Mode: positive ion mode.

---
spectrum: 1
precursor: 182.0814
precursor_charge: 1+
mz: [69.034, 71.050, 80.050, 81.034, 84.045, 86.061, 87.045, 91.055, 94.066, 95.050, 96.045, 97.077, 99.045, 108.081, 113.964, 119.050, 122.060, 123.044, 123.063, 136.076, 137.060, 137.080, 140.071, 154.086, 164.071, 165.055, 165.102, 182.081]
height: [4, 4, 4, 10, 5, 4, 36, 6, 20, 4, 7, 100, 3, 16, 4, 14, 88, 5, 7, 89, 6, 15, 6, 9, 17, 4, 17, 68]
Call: Ion formula C9H12NO3+; adduct and structure open. (p = 0.97). tR 73 s.
Fragment ions: m/z 80.050 C5H6N+ | m/z 81.034 C5H5O+ | m/z 84.045 C4H6NO+ | m/z 87.045 C4H7O2+ | m/z 91.055 C7H7+ | m/z 94.066 C6H8N+ | m/z 96.045 C5H6NO+ | m/z 108.081 C7H10N+ | m/z 119.050 C8H7O+ | m/z 122.060 C7H8NO+ | m/z 123.044 C7H7O2+ | m/z 136.076 C8H10NO+ | m/z 137.060 C8H9O2+ | m/z 140.071 C7H10NO2+ | m/z 154.086 C8H12NO2+ | m/z 164.071 C9H10NO2+ | m/z 182.081 precursor

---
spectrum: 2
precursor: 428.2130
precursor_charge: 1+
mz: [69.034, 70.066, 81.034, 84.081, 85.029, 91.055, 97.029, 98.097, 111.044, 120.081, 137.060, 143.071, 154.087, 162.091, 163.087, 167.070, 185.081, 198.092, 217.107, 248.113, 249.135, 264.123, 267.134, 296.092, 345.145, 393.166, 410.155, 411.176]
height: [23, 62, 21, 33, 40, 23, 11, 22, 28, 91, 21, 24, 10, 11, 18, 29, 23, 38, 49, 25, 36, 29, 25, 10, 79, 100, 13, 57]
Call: Fragments with one fitting formula: 163.087 C9H11N2O+, 154.087 C8H12NO2+, 143.071 C7H11O3+, 120.081 C8H10N+, 111.044 C6H7O2+, 98.097 C6H12N+, 97.029 C5H5O2+, 91.055 C7H7+, 85.029 C4H5O2+, 84.081 C5H10N+, 81.034 C5H5O+, 70.066 C4H8N+, 69.034 C4H5O+. tR 73 s.

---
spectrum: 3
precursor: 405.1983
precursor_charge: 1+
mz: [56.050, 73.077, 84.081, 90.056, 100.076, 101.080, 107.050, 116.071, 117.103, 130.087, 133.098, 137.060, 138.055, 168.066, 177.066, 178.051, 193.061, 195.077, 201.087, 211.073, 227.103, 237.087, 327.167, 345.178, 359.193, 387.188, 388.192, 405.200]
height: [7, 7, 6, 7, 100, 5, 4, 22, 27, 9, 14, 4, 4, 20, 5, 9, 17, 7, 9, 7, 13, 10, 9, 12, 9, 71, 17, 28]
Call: Tentatively CC(=O)NCCCNC(=O)CC(O)(CC(=O)NCCCN(O)C(C)=O)C(=O)O or a related isomer (C16H28N4O8, [M+H]+). (p = 0.52). tR 73 s.
Fragment ions: m/z 56.050 C3H6N+ | m/z 73.077 C3H9N2+ | m/z 84.081 C5H10N+ | m/z 90.056 C3H8NO2+ | m/z 100.076 C5H10NO+ | m/z 107.050 C7H7O+ | m/z 116.071 C5H10NO2+ | m/z 117.103 C5H13N2O+ | m/z 130.087 C6H12NO2+ | m/z 133.098 C5H13N2O2+ | m/z 137.060 C8H9O2+ | m/z 138.055 C7H8NO2+ | m/z 168.066 C8H10NO3+ | m/z 177.066 C9H9N2O2+ | m/z 178.051 C9H8NO3+ | m/z 193.061 C9H9N2O3+ | m/z 195.077 C9H11N2O3+ | m/z 201.087 C8H13N2O4+ | m/z 211.073 C9H11N2O4+ | m/z 227.103 C10H15N2O4+ | m/z 327.167 C14H23N4O5+ | m/z 345.178 C14H25N4O6+ | m/z 387.188 C16H27N4O7+ | m/z 405.200 precursor
Structure candidates for C16H28N4O8 [M+H]+, most likely first: 0.32 CC(=O)NCCCNC(=O)CC(O)(CC(=O)NCCCN(O)C(C)=O)C(=O)O | 0.68 not listed

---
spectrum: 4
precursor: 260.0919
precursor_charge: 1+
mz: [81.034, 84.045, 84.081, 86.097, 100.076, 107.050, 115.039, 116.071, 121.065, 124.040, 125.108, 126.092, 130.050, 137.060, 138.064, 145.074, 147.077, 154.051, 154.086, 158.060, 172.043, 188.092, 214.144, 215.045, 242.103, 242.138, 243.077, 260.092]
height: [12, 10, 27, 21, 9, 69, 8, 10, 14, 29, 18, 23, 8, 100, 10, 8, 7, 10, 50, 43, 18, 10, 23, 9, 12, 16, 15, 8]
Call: Ion C14H14NO4+, likely [M+H]+ of C14H13NO4; structure open. (p = 0.82). tR 74 s.
Fragment ions: m/z 81.034 C5H5O+ | m/z 84.045 C4H6NO+ | m/z 107.050 C7H7O+ | m/z 115.039 C5H7O3+ | m/z 121.065 C8H9O+ | m/z 124.040 C6H6NO2+ | m/z 130.050 C5H8NO3+ | m/z 137.060 C8H9O2+ | m/z 154.051 C7H8NO3+ | m/z 158.060 C10H8NO+ | m/z 260.092 precursor

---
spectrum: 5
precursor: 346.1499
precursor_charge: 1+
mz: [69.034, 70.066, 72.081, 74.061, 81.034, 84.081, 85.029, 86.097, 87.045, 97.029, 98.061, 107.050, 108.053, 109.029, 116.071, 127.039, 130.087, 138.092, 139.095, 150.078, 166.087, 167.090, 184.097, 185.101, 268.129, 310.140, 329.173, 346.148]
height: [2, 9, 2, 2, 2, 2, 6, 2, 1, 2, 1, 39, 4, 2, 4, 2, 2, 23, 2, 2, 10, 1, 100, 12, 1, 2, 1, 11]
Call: Ion C15H24NO8+, likely [M+H]+ of C15H23NO8; structure open. (p = 0.83). tR 74 s.
Fragment ions: m/z 70.066 C4H8N+ | m/z 85.029 C4H5O2+ | m/z 107.050 C7H7O+ | m/z 116.071 C5H10NO2+ | m/z 138.092 C8H12NO+ | m/z 166.087 C9H12NO2+ | m/z 184.097 C9H14NO3+ | m/z 346.148 precursor

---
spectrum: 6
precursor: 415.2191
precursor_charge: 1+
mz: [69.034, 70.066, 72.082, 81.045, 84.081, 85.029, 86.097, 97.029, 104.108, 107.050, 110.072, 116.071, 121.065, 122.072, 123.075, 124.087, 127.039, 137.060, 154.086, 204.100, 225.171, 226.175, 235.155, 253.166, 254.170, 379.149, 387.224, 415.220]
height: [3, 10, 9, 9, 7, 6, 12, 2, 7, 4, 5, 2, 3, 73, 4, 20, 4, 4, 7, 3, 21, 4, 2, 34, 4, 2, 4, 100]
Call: Ranked ion formulas (unconfirmed): C18H31N4O7+ (score 0.30, explains 74%). Mass differences fit C6H10O5 to 253.166. Fragments with one fitting formula: 127.039 C6H7O3+, 124.087 C6H10N3+, 122.072 C6H8N3+, 110.072 C5H8N3+, 107.050 C7H7O+, 104.108 C5H14NO+, 86.097 C5H12N+, 85.029 C4H5O2+, 84.081 C5H10N+, 81.045 C4H5N2+. tR 74 s.

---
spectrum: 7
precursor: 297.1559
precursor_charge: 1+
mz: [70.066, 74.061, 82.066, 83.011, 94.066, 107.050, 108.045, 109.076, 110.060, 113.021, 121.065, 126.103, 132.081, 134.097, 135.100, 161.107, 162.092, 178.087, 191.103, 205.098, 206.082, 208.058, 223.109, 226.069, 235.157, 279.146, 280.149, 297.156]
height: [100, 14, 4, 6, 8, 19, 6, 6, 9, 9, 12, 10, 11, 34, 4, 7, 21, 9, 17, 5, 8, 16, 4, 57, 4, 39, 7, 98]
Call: Ion formula probably C13H21N4O4+. (p = 0.56). tR 75 s.
Fragment ions: m/z 70.066 C4H8N+ | m/z 74.061 C3H8NO+ | m/z 94.066 C6H8N+ | m/z 107.050 C7H7O+ | m/z 108.045 C6H6NO+ | m/z 109.076 C6H9N2+ | m/z 110.060 C6H8NO+ | m/z 121.065 C8H9O+ | m/z 126.103 C6H12N3+ | m/z 132.081 C9H10N+ | m/z 134.097 C9H12N+ | m/z 161.107 C10H13N2+ | m/z 162.092 C10H12NO+ | m/z 178.087 C10H12NO2+ | m/z 191.103 C7H15N2O4+ | m/z 205.098 C11H13N2O2+ | m/z 206.082 C11H12NO3+ | m/z 223.109 C11H15N2O3+ | m/z 235.157 C12H19N4O+ | m/z 279.146 C13H19N4O3+ | m/z 297.156 precursor
Structure candidates for C13H20N4O4 [M+H]+, most likely first: 0.13 CNC(=N)NCCCC(C(=O)O)n1c(C=O)ccc1CO (in silico) | 0.87 not listed

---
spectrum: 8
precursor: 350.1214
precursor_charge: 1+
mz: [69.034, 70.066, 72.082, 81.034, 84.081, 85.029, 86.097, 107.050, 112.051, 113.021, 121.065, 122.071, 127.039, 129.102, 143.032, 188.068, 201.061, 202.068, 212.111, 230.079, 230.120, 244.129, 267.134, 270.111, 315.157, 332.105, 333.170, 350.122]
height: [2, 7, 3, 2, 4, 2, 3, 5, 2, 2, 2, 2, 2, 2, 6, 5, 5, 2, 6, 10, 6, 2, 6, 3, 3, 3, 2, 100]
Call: Ion formula probably C15H21NNaO7+. (p = 0.63). tR 76 s.
Fragment ions: m/z 69.034 C4H5O+ | m/z 70.066 C4H8N+ | m/z 72.082 C4H10N+ | m/z 81.034 C5H5O+ | m/z 84.081 C5H10N+ | m/z 85.029 C4H5O2+ | m/z 86.097 C5H12N+ | m/z 107.050 C7H7O+ | m/z 113.021 C3H6NaO3+ | m/z 121.065 C8H9O+ | m/z 127.039 C6H7O3+ | m/z 143.032 C4H8NaO4+ | m/z 188.068 C9H11NNaO2+ | m/z 230.079 C11H13NNaO3+ | m/z 270.111 C14H17NNaO3+ | m/z 350.122 precursor

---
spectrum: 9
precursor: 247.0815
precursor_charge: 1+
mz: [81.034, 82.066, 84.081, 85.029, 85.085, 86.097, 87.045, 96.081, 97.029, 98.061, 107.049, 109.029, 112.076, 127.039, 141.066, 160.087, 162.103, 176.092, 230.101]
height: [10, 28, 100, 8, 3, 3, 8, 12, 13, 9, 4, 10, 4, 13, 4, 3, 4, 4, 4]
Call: Fragments with one fitting formula: 127.039 C6H7O3+, 109.029 C6H5O2+, 98.061 C5H8NO+, 97.029 C5H5O2+, 96.081 C6H10N+, 87.045 C4H7O2+, 85.029 C4H5O2+, 84.081 C5H10N+, 82.066 C5H8N+, 81.034 C5H5O+. tR 76 s.

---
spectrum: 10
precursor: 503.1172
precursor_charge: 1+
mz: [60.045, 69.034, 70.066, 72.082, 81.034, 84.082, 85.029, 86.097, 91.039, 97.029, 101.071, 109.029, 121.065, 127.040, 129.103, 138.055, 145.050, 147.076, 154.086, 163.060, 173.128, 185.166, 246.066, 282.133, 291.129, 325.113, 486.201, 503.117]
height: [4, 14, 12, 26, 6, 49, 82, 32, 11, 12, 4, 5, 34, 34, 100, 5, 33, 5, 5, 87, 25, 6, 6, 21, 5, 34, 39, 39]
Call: Ranked ion formulas (unconfirmed): C16H27N2O14S+ (score 0.12, explains 79%). Fragments with one fitting formula: 163.060 C6H11O5+, 129.103 C6H13N2O+, 127.040 C6H7O3+, 121.065 C8H9O+, 109.029 C6H5O2+, 97.029 C5H5O2+, 91.039 C3H7O3+, 86.097 C5H12N+, 85.029 C4H5O2+, 84.082 C5H10N+, 81.034 C5H5O+, 70.066 C4H8N+, 69.034 C4H5O+. tR 77 s.

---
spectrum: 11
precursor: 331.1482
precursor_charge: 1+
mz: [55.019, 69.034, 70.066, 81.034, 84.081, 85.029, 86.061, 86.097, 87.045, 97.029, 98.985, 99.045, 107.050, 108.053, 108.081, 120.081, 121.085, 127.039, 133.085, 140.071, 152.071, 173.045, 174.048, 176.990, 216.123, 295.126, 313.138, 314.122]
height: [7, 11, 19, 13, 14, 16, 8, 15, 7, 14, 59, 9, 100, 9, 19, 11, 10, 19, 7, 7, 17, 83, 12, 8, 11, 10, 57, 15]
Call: Ranked ion formulas (unconfirmed): C12H24N2NaO7+ (score 0.53, explains 74%). The first would be C12H24N2O7 as [M+Na]+. Under C12H24N2NaO7+: main product ions: 314.122 C12H21NNaO7+, 313.138 C12H22N2NaO6+, 216.123 C10H18NO4+, 173.045 C7H9O5+, 152.071 C8H10NO2+, 140.071 C7H10NO2+, 127.039 C6H7O3+, 120.081 C8H10N+, 108.081 C7H10N+, 107.050 C7H7O+, 99.045 C5H7O2+, 97.029 C5H5O2+, 87.045 C4H7O2+, 86.097 C5H12N+, 86.061 C4H8NO+, 85.029 C4H5O2+, 84.081 C5H10N+, 81.034 C5H5O+, 70.066 C4H8N+, 69.034 C4H5O+, 55.019 C3H3O+. Mass differences fit NH3 to 314.122, H2O to 313.138. tR 78 s.

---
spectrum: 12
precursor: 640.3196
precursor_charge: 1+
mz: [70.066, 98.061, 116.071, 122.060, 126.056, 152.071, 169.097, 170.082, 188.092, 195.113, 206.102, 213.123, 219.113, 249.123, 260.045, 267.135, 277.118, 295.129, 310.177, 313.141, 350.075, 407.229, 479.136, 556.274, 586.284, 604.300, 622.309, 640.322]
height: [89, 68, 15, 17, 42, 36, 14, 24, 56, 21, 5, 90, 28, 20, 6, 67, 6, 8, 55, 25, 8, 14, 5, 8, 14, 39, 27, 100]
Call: Mass differences fit 2 H2O to 604.300. Fragments with one fitting formula: 170.082 C8H12NO3+, 152.071 C8H10NO2+, 126.056 C6H8NO2+, 122.060 C7H8NO+, 116.071 C5H10NO2+, 98.061 C5H8NO+. tR 78 s.

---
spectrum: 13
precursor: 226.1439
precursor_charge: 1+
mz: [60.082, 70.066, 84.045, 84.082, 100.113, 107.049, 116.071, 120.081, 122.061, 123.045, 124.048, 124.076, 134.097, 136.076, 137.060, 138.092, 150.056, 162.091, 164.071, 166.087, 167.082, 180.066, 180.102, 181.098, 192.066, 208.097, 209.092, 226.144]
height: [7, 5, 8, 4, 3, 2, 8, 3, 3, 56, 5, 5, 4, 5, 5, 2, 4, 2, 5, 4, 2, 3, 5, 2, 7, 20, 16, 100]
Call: Ion C12H20NO3+, likely [M]+ of C12H20NO3; structure open. (p = 0.80). tR 78 s.
Fragment ions: m/z 60.082 C3H10N+ | m/z 70.066 C4H8N+ | m/z 84.045 C4H6NO+ | m/z 84.082 C5H10N+ | m/z 100.113 C6H14N+ | m/z 116.071 C5H10NO2+ | m/z 120.081 C8H10N+ | m/z 122.061 C7H8NO+ | m/z 123.045 C7H7O2+ | m/z 124.076 C7H10NO+ | m/z 134.097 C9H12N+ | m/z 136.076 C8H10NO+ | m/z 137.060 C8H9O2+ | m/z 164.071 C9H10NO2+ | m/z 166.087 C9H12NO2+ | m/z 180.102 C10H14NO2+ | m/z 226.144 precursor

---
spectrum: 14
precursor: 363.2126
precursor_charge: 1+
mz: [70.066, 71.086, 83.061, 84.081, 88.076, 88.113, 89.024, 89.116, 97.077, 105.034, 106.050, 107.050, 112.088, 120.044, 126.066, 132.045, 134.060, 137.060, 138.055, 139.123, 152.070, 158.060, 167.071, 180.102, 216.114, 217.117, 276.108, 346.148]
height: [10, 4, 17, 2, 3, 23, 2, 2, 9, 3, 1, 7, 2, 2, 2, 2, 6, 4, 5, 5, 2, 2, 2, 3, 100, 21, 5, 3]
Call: Fragments with one fitting formula: 107.050 C7H7O+, 97.077 C5H9N2+, 88.113 C5H14N+, 83.061 C4H7N2+. tR 79 s.

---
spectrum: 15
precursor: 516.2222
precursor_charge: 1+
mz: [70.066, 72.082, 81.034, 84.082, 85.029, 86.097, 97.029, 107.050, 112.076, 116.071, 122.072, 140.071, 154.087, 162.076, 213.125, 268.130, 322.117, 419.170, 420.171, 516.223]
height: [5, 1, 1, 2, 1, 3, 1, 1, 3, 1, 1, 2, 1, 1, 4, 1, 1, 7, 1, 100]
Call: Tentatively CC(N)C(=O)N1CCCC1C(=O)N1CCCC1C(=O)N1CCCC1C(=O)N1CCCC1C(=O)O or a related isomer (C23H35N5O6, [M+K]+). Another ion of the same compound would help confirm this. (p = 0.64). tR 80 s.
Fragment ions: m/z 70.066 C4H8N+ | m/z 72.082 C4H10N+ | m/z 81.034 C5H5O+ | m/z 84.082 C5H10N+ | m/z 85.029 C4H5O2+ | m/z 86.097 C5H12N+ | m/z 97.029 C5H5O2+ | m/z 107.050 C7H7O+ | m/z 112.076 C6H10NO+ | m/z 116.071 C5H10NO2+ | m/z 122.072 C6H8N3+ | m/z 140.071 C7H10NO2+ | m/z 154.087 C8H12NO2+ | m/z 162.076 C6H12NO4+ | m/z 213.125 C10H17N2O3+ | m/z 268.130 C12H18N3O4+ | m/z 322.117 C13H16N5O5+ | m/z 419.170 C18H28KN4O5+ | m/z 516.223 precursor

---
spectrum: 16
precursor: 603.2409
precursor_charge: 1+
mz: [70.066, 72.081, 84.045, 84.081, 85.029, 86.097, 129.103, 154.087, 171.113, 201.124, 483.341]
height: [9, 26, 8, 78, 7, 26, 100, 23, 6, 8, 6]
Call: Ranked ion formulas (unconfirmed): C26H39N2O14+ (score 0.30, explains 83%). Fragments with one fitting formula: 171.113 C8H15N2O2+, 154.087 C8H12NO2+, 129.103 C6H13N2O+, 86.097 C5H12N+, 85.029 C4H5O2+, 84.081 C5H10N+, 72.081 C4H10N+. tR 80 s.

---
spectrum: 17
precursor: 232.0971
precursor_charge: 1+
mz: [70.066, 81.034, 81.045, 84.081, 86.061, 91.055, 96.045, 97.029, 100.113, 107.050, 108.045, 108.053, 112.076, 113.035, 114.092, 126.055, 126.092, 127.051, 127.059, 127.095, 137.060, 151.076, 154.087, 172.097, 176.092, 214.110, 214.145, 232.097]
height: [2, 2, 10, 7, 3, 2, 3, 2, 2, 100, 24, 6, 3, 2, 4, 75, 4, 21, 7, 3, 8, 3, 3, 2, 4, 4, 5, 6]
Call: Ion C13H14NO3+, likely [M+H]+ of C13H13NO3; structure open. (p = 0.81). tR 81 s.
Fragment ions: m/z 84.081 C5H10N+ | m/z 107.050 C7H7O+ | m/z 108.045 C6H6NO+ | m/z 126.055 C6H8NO2+ | m/z 137.060 C8H9O2+ | m/z 232.097 precursor

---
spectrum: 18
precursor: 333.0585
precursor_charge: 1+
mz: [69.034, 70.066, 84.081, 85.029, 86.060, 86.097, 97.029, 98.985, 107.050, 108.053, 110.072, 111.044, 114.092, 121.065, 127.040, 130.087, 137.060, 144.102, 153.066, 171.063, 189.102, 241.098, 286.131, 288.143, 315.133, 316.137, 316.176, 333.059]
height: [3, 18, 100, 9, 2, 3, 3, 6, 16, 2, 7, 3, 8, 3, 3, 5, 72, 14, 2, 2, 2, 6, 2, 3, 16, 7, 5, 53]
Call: Fragments with one fitting formula: 114.092 C6H12NO+, 110.072 C5H8N3+, 107.050 C7H7O+, 85.029 C4H5O2+, 84.081 C5H10N+. tR 81 s.

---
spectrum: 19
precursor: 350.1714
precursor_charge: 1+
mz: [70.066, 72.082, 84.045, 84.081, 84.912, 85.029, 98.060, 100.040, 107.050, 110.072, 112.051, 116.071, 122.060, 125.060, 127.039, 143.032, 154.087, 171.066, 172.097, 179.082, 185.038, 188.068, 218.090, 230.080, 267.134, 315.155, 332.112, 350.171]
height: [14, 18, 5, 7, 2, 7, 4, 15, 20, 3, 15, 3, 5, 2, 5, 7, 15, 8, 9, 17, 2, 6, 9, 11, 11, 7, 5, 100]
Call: Fragments with one fitting formula: 172.097 C8H14NO3+, 171.066 C8H11O4+, 154.087 C8H12NO2+, 127.039 C6H7O3+, 125.060 C7H9O2+, 122.060 C7H8NO+, 116.071 C5H10NO2+, 112.051 C4H6N3O+, 110.072 C5H8N3+, 107.050 C7H7O+, 100.040 C4H6NO2+, 98.060 C5H8NO+, 85.029 C4H5O2+, 84.081 C5H10N+, 84.045 C4H6NO+. tR 81 s.

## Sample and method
Sample origin: Cyrtopodium glutiniferum
Mass spectrometer: Q Exactive Plus
Preparation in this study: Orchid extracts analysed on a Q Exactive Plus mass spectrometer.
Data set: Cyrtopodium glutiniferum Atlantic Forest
